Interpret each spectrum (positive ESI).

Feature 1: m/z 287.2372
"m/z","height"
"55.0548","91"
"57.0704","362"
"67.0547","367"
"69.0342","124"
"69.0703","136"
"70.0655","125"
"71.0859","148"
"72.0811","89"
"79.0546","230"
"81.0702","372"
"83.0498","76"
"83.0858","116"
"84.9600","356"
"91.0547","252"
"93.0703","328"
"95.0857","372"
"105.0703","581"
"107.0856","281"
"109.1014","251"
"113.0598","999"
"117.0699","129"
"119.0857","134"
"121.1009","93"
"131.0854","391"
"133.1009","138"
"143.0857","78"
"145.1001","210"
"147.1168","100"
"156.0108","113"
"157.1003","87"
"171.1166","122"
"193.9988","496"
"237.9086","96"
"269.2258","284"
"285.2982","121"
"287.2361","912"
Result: Fragments with one fitting formula: 147.1168 C11H15+, 143.0857 C11H11+, 131.0854 C10H11+, 119.0857 C9H11+, 117.0699 C9H9+, 109.1014 C8H13+, 107.0856 C8H11+, 105.0703 C8H9+, 95.0857 C7H11+, 93.0703 C7H9+, 91.0547 C7H7+, 83.0858 C6H11+, 83.0498 C5H7O+, 81.0702 C6H9+, 79.0546 C6H7+, 72.0811 C4H10N+, 71.0859 C5H11+, 70.0655 C4H8N+, 69.0703 C5H9+, 67.0547 C5H7+, 57.0704 C4H9+, 55.0548 C4H7+. No formula scored well. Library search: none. Observed at 124 s.

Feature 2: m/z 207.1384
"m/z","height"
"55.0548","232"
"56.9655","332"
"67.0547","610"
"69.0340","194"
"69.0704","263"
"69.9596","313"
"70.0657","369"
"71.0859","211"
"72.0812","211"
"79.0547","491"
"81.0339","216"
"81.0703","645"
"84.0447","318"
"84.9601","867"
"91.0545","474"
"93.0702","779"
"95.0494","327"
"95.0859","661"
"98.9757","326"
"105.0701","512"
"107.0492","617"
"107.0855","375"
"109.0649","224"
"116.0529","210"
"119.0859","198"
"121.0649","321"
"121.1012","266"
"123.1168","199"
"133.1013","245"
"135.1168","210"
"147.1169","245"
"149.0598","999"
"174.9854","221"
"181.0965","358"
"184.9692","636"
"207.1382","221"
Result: Losses from the precursor: C2H4O2 to 147.1169. Fragments with one fitting formula: 147.1169 C11H15+, 135.1168 C10H15+, 133.1013 C10H13+, 123.1168 C9H15+, 121.1012 C9H13+, 121.0649 C8H9O+, 119.0859 C9H11+, 109.0649 C7H9O+, 107.0855 C8H11+, 107.0492 C7H7O+, 105.0701 C8H9+, 95.0859 C7H11+, 95.0494 C6H7O+, 93.0702 C7H9+, 91.0545 C7H7+, 81.0703 C6H9+, 81.0339 C5H5O+, 79.0547 C6H7+, 72.0812 C4H10N+, 71.0859 C5H11+, 70.0657 C4H8N+, 69.0704 C5H9+, 69.0340 C4H5O+, 67.0547 C5H7+, 55.0548 C4H7+. No formula scored well. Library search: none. Observed at 119 s.

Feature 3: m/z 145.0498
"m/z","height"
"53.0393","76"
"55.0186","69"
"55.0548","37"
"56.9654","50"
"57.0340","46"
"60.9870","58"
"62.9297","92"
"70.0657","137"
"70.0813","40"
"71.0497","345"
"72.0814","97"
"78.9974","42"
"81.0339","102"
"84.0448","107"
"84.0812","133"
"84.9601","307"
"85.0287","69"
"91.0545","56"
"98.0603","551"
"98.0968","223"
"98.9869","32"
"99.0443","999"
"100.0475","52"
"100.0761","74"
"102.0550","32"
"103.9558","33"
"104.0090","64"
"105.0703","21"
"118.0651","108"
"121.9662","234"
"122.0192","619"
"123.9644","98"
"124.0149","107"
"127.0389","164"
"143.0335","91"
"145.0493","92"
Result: Losses from the precursor: H2O to 127.0389, CH2O2 to 99.0443, CH2O2 + H2O to 81.0339, C2H2O3 to 71.0497. Fragments with one fitting formula: 127.0389 C6H7O3+, 99.0443 C5H7O2+, 91.0545 C7H7+, 85.0287 C4H5O2+, 84.0448 C4H6NO+, 81.0339 C5H5O+, 71.0497 C4H7O+. No formula scored well. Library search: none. Observed at 122 s.

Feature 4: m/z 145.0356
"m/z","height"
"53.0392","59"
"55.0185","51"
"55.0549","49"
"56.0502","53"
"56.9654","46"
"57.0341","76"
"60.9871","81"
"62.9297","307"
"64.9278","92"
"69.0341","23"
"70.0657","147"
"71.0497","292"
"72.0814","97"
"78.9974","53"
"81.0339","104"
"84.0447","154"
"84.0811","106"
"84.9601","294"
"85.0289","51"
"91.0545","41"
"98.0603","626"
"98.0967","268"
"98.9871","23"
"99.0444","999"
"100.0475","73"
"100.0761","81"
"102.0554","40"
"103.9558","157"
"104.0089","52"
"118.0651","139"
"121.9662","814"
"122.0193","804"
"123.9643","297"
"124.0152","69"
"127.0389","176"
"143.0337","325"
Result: Reads as inorganic or metal-containing ion. A better scan would help confirm this. Confidence 0.78. Observed at 126 s.

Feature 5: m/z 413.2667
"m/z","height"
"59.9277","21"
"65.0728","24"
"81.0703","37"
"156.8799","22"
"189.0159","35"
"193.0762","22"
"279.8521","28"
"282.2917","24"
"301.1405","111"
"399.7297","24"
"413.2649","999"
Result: Composition C24H38NaO4+; not identified further. Observed at 120 s.

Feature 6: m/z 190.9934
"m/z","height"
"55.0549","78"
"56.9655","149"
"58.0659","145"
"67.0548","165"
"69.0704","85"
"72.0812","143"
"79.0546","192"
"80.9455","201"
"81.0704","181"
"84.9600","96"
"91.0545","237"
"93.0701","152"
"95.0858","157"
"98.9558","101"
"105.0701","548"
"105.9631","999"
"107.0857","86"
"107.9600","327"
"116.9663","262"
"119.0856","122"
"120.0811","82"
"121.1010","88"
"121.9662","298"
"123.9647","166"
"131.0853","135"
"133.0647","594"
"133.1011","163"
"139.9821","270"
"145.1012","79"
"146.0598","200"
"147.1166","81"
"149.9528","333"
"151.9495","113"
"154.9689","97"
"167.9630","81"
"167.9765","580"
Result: No formula scored well. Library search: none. Observed at 124 s.

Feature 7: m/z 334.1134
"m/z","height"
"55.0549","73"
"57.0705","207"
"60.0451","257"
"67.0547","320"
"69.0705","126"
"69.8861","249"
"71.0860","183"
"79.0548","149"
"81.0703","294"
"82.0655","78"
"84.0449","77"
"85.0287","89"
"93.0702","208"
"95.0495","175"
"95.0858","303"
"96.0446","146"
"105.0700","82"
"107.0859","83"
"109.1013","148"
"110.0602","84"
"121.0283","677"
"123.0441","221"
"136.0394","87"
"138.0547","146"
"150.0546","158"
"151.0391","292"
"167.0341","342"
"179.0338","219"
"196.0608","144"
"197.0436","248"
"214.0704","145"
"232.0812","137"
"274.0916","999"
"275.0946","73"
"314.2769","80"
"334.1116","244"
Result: Composition C13H20NO9+; not identified further. Confidence 0.99. Observed at 118 s.
Peak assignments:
  m/z 55.0549 C4H7+
  m/z 57.0705 C4H9+
  m/z 60.0451 C2H6NO+
  m/z 67.0547 C5H7+
  m/z 69.0705 C5H9+
  m/z 71.0860 C5H11+
  m/z 79.0548 C6H7+
  m/z 81.0703 C6H9+
  m/z 82.0655 C5H8N+
  m/z 84.0449 C4H6NO+
  m/z 85.0287 C4H5O2+
  m/z 93.0702 C7H9+
  m/z 95.0495 C6H7O+
  m/z 95.0858 C7H11+
  m/z 96.0446 C5H6NO+
  m/z 105.0700 C8H9+
  m/z 107.0859 C8H11+
  m/z 109.1013 C8H13+
  m/z 110.0602 C6H8NO+
  m/z 121.0283 C7H5O2+
  m/z 123.0441 C7H7O2+
  m/z 136.0394 C7H6NO2+
  m/z 138.0547 C7H8NO2+
  m/z 150.0546 C8H8NO2+
  m/z 151.0391 C8H7O3+
  m/z 167.0341 C8H7O4+
  m/z 179.0338 C9H7O4+
  m/z 196.0608 C9H10NO4+
  m/z 232.0812 C9H14NO6+
  m/z 334.1116 C13H20NO9+ precursor

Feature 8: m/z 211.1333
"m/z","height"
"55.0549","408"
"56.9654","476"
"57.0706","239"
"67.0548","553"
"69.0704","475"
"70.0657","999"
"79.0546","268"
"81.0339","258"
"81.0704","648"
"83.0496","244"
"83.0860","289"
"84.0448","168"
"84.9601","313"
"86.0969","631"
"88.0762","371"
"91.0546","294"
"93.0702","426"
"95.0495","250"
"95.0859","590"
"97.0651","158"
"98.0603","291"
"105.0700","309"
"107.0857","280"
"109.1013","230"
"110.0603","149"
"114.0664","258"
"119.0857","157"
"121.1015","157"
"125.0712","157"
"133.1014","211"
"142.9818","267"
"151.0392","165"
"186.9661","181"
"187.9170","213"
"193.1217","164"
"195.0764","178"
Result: Fragments with one fitting formula: 133.1014 C10H13+, 121.1015 C9H13+, 119.0857 C9H11+, 109.1013 C8H13+, 107.0857 C8H11+, 105.0700 C8H9+, 97.0651 C6H9O+, 95.0859 C7H11+, 95.0495 C6H7O+, 93.0702 C7H9+, 91.0546 C7H7+, 88.0762 C4H10NO+, 86.0969 C5H12N+, 83.0860 C6H11+, 83.0496 C5H7O+, 81.0704 C6H9+, 81.0339 C5H5O+, 79.0546 C6H7+, 69.0704 C5H9+, 67.0548 C5H7+. No formula scored well. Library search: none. Observed at 121 s.

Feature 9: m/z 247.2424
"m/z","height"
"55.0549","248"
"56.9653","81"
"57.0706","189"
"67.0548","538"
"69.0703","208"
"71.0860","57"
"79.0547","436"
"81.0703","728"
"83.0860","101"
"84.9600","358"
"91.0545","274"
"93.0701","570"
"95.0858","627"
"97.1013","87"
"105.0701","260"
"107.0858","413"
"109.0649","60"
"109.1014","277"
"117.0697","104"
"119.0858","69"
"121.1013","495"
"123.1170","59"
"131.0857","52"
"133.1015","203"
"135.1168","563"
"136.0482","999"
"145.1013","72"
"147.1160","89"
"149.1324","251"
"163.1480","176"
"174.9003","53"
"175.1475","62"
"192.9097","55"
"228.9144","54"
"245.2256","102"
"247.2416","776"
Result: Composition C18H31+; not identified further. Confidence 1.00. Observed at 116 s.
Peak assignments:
  m/z 55.0549 C4H7+
  m/z 57.0706 C4H9+
  m/z 67.0548 C5H7+
  m/z 69.0703 C5H9+
  m/z 71.0860 C5H11+
  m/z 79.0547 C6H7+
  m/z 81.0703 C6H9+
  m/z 83.0860 C6H11+
  m/z 91.0545 C7H7+
  m/z 93.0701 C7H9+
  m/z 95.0858 C7H11+
  m/z 97.1013 C7H13+
  m/z 105.0701 C8H9+
  m/z 107.0858 C8H11+
  m/z 109.1014 C8H13+
  m/z 119.0858 C9H11+
  m/z 121.1013 C9H13+
  m/z 123.1170 C9H15+
  m/z 133.1015 C10H13+
  m/z 135.1168 C10H15+
  m/z 149.1324 C11H17+ (C7H14 lost)
  m/z 163.1480 C12H19+ (C6H12 lost)
  m/z 247.2416 C18H31+ precursor

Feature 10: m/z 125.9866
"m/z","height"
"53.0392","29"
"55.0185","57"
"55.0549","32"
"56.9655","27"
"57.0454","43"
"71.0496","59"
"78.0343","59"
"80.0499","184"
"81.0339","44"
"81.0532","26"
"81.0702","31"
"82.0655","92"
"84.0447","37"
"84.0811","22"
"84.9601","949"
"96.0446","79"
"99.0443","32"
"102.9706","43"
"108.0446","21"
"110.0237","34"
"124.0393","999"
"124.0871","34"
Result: No formula scored well. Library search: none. Observed at 120 s.

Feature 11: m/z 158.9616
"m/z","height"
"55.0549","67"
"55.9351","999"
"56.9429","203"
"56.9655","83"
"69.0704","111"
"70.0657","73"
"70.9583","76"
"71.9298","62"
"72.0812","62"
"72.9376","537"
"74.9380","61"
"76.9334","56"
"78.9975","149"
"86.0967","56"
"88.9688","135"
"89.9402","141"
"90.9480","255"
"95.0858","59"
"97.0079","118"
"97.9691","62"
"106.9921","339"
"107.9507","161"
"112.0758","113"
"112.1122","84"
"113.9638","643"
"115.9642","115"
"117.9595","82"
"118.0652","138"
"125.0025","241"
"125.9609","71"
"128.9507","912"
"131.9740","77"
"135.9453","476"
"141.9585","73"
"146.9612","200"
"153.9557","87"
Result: Reads as inorganic or metal-containing ion. Confidence 0.80. Observed at 121 s.

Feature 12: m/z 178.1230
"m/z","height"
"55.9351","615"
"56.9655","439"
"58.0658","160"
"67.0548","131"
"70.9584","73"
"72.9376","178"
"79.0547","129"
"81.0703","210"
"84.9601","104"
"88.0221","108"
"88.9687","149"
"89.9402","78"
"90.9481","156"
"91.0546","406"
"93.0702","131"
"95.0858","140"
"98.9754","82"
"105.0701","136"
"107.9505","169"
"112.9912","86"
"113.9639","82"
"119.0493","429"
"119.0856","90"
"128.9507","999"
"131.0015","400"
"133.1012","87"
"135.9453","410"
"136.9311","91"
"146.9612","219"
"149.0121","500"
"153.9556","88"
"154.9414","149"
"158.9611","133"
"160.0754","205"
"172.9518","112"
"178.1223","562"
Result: Best ion formula, uncertain: C11H16NO+. Much of the strong signal is not assigned to this ion. Observed at 117 s.

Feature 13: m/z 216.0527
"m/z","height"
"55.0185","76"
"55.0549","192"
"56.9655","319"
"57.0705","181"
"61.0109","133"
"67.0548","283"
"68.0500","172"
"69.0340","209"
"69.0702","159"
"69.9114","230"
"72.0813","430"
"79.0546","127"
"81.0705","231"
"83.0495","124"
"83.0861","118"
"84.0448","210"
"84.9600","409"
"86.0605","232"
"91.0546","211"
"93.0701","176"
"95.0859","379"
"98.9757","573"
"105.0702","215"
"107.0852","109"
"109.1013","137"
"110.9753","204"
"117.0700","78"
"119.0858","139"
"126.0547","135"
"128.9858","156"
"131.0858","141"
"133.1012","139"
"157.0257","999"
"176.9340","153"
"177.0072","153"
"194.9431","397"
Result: Fragments with one fitting formula: 86.0605 C4H8NO+, 84.0448 C4H6NO+, 83.0861 C6H11+, 83.0495 C5H7O+, 81.0705 C6H9+, 79.0546 C6H7+, 72.0813 C4H10N+, 69.0702 C5H9+, 69.0340 C4H5O+, 68.0500 C4H6N+, 67.0548 C5H7+. No formula scored well. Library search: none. Observed at 117 s.

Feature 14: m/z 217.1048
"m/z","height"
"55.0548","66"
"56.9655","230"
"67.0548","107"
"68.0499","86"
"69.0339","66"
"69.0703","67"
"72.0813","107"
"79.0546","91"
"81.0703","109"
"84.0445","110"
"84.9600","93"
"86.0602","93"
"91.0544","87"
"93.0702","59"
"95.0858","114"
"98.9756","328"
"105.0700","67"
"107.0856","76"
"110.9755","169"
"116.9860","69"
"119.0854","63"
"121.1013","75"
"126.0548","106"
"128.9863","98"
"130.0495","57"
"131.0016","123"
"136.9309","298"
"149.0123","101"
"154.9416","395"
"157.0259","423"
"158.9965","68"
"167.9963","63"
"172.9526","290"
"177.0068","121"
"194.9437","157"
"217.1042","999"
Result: Best ion formula, uncertain: C8H18NaO5+. This spectrum alone may not be enough to confirm it. Much of the strong signal is not assigned to this ion. Observed at 124 s.

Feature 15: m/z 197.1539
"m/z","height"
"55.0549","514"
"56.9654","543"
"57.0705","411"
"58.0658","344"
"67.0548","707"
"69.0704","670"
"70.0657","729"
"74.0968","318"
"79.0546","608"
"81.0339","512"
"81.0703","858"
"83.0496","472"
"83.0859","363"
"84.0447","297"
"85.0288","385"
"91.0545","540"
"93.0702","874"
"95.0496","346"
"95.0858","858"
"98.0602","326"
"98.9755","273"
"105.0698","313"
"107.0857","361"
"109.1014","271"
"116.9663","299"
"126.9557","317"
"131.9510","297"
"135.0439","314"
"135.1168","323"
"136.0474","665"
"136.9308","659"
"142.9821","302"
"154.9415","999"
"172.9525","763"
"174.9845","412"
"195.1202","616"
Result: Fragments with one fitting formula: 135.1168 C10H15+, 109.1014 C8H13+, 107.0857 C8H11+, 95.0858 C7H11+, 95.0496 C6H7O+, 93.0702 C7H9+, 85.0288 C4H5O2+, 83.0859 C6H11+, 83.0496 C5H7O+, 81.0703 C6H9+, 81.0339 C5H5O+, 79.0546 C6H7+, 74.0968 C4H12N+, 69.0704 C5H9+, 67.0548 C5H7+. No formula scored well. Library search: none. Observed at 120 s.

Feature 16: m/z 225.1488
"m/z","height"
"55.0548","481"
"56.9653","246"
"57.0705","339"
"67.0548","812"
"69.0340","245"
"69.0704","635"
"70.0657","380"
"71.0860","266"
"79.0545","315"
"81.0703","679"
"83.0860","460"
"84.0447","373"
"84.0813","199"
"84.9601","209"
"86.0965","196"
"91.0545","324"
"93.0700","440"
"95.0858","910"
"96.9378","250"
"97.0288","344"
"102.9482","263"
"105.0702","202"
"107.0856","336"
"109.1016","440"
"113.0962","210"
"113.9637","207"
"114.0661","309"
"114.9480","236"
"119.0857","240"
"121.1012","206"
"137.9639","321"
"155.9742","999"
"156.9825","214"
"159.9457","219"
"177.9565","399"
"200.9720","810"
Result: Fragments with one fitting formula: 121.1012 C9H13+, 119.0857 C9H11+, 113.0962 C7H13O+, 109.1016 C8H13+, 107.0856 C8H11+, 105.0702 C8H9+, 97.0288 C5H5O2+, 95.0858 C7H11+, 93.0700 C7H9+, 91.0545 C7H7+, 86.0965 C5H12N+, 83.0860 C6H11+, 81.0703 C6H9+, 79.0545 C6H7+, 71.0860 C5H11+, 69.0704 C5H9+, 69.0340 C4H5O+, 67.0548 C5H7+, 55.0548 C4H7+. No formula scored well. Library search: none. Observed at 120 s.

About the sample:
Instrument: Q Exactive Plus
Sample: run type: blank; method: C8 reverse phase, positive mode ddMS2, Q Exactive Plus
Title: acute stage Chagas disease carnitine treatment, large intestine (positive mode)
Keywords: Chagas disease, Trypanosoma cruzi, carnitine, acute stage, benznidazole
